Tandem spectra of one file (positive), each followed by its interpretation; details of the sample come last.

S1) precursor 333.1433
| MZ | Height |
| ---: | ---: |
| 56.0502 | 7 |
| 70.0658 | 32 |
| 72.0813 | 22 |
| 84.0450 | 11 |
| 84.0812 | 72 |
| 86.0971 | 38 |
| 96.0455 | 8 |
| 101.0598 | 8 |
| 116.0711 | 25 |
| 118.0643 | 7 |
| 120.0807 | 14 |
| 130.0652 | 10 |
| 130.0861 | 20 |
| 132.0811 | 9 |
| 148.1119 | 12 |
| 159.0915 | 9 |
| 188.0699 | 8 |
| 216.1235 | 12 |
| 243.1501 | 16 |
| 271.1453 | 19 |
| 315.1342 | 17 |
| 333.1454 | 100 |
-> Mass differences fit H2O to 315.1342, C8H13NO5 to 130.0652. Ranked ion formulas (unconfirmed): C17H21N2O5+, score 0.81. If right, neutral C17H20N2O5, [M+H]+. If C17H21N2O5+: fragments: 315.1342 C17H19N2O4+, 271.1453 C16H19N2O2+, 243.1501 C15H19N2O+, 188.0699 C11H10NO2+, 159.0915 C10H11N2+, 148.1119 C10H14N+, 132.0811 C9H10N+, 130.0861 C6H12NO2+, 130.0652 C9H8N+, 120.0807 C8H10N+, 116.0711 C5H10NO2+, 101.0598 C5H9O2+, 96.0455 C5H6NO+, 86.0971 C5H12N+, 84.0812 C5H10N+, 84.0450 C4H6NO+, 72.0813 C4H10N+, 70.0658 C4H8N+, 56.0502 C3H6N+. Observed at 39 s.

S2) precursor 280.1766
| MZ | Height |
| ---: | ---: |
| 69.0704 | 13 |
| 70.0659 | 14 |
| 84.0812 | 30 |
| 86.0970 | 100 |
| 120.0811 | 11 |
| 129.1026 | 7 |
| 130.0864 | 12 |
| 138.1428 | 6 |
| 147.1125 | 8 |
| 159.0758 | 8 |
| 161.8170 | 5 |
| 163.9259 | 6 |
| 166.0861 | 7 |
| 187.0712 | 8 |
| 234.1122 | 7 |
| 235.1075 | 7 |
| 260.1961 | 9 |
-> Tentative composition C13H22N5O2+. This scan alone may not settle the call. (p = 0.76). Observed at 68 s.
Fragment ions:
  166.0861 = C9H12NO2+
  147.1125 = C6H15N2O2+
  130.0864 = C6H12NO2+
  129.1026 = C6H13N2O+
  120.0811 = C8H10N+
  86.0970 = C5H12N+
  84.0812 = C5H10N+
  70.0659 = C4H8N+
  69.0704 = C5H9+
Candidates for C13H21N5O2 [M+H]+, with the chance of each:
  Etamiphylline, CCN(CC)CCn1cnc2c1c(=O)n(C)c(=O)n2C, p=10%
  none of these, p=90%

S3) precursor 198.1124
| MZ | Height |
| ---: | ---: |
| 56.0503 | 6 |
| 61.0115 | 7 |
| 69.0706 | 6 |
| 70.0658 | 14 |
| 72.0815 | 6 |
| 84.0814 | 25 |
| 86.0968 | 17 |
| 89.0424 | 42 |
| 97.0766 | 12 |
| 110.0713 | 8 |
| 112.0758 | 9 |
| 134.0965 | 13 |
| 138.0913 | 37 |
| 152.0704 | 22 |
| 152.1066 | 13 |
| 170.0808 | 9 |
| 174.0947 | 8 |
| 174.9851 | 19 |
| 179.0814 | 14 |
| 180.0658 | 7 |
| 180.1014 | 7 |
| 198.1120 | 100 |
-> The ion is C10H16NO3+. (p = 0.99). Observed at 41 s.
Fragment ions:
  198.1120 = C10H16NO3+ (precursor)
  180.1014 = C10H14NO2+ loss of H2O
  170.0808 = C8H12NO3+ loss of C2H4
  152.1066 = C9H14NO+ loss of CH2O2
  152.0704 = C8H10NO2+ loss of C2H6O
  138.0913 = C8H12NO+ loss of C2H4O2
  134.0965 = C9H12N+ loss of CH2O2 + H2O
  112.0758 = C6H10NO+ loss of C4H6O2
  86.0968 = C5H12N+
  84.0814 = C5H10N+
  72.0815 = C4H10N+
  70.0658 = C4H8N+
  69.0706 = C5H9+
  56.0503 = C3H6N+

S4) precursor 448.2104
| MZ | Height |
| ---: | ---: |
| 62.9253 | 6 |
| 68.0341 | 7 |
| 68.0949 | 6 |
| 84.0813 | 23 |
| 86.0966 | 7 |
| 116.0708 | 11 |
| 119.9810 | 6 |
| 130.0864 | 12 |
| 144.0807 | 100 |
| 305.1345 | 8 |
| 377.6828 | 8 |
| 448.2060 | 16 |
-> Low-mass fragments fit 144.0807 C10H10N+, 130.0864 C6H12NO2+, 116.0708 C5H10NO2+, 86.0966 C5H12N+, 84.0813 C5H10N+. Commonly read as 84.0813 (lysine or pipecolate immonium), though other structures fit. Ranked ion formulas (unconfirmed): C19H34N3O7S+, score 0.29. Observed at 43 s.

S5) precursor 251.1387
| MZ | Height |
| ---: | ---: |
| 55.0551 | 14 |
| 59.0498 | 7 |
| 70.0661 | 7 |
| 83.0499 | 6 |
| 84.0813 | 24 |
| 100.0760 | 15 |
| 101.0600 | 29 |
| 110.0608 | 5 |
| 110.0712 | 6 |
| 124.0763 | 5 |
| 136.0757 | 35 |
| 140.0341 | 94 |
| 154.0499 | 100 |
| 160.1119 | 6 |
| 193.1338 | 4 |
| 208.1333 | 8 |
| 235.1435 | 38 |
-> Tentative composition C13H19N2O3+. (p = 0.53). Observed at 59 s.
Fragment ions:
  208.1333 = C12H18NO2+ loss of HNCO
  193.1338 = C11H17N2O+ loss of C2H2O2
  160.1119 = C11H14N+ loss of C2H5NO3
  154.0499 = C7H8NO3+ loss of C6H11N
  140.0341 = C6H6NO3+
  136.0757 = C8H10NO+
  124.0763 = C7H10NO+
  110.0608 = C6H8NO+
  101.0600 = C5H9O2+
  100.0760 = C5H10NO+
  84.0813 = C5H10N+
  83.0499 = C5H7O+
  70.0661 = C4H8N+
  59.0498 = C3H7O+
  55.0551 = C4H7+

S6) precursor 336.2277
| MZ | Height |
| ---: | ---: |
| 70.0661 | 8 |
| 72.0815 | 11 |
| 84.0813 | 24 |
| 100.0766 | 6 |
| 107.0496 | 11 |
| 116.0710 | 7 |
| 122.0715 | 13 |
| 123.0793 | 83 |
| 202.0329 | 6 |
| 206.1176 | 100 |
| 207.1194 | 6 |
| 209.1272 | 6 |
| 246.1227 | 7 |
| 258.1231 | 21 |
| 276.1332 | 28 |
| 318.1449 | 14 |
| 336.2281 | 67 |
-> Tentative composition C18H30N3O3+. (p = 0.57). Observed at 72 s.
Fragment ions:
  336.2281 = C18H30N3O3+ (precursor)
  206.1176 = C12H16NO2+
  123.0793 = C6H9N3+•
  122.0715 = C6H8N3+
  116.0710 = C5H10NO2+
  107.0496 = C7H7O+
  100.0766 = C5H10NO+
  84.0813 = C5H10N+
  72.0815 = C4H10N+
  70.0661 = C4H8N+
Candidates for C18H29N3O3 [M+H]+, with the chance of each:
  CC(=O)NCCCCNCCCNC(=O)CCc1ccc(O)cc1 (in silico), p=17%
  none of these, p=83%

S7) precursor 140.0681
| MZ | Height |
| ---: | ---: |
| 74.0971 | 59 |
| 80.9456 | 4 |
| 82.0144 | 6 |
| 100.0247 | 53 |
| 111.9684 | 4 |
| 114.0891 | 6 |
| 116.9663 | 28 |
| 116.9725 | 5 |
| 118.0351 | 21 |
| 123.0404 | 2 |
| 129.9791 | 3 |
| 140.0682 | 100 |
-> Tentative composition C5H11NNaO2+. May be an in-source fragment. Much of the strong signal is not assigned to this ion. Observed at 13 s.

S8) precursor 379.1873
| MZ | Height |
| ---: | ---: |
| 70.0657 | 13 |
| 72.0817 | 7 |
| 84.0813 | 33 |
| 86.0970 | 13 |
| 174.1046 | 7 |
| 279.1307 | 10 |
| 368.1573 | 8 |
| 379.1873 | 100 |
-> Low-mass fragments fit 86.0970 C5H12N+, 84.0813 C5H10N+, 70.0657 C4H8N+. Commonly read as 86.0970 (leucine or isoleucine immonium), 84.0813 (lysine or pipecolate immonium), 70.0657 (proline immonium), though other structures fit. Observed at 58 s.

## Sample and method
Organism or sample type: Rattus norvegicus
Instrument: Q Exactive
Study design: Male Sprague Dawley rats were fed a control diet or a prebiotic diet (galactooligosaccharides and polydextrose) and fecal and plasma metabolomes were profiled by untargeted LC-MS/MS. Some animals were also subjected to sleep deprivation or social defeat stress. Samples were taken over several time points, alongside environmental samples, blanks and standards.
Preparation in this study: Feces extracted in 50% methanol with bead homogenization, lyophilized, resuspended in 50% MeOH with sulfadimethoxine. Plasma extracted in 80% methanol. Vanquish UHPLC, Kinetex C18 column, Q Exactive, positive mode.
Treatment: control diet
Latitude and longitude as deposited: 42.06 N, 87.67 W
Extract: methanol-water methanol-water (1:1)
Time: time point 1
Method: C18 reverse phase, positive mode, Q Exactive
Material: feces
Strain: Sprague Dawley
Study: ONR Primary - Stool and Plasma
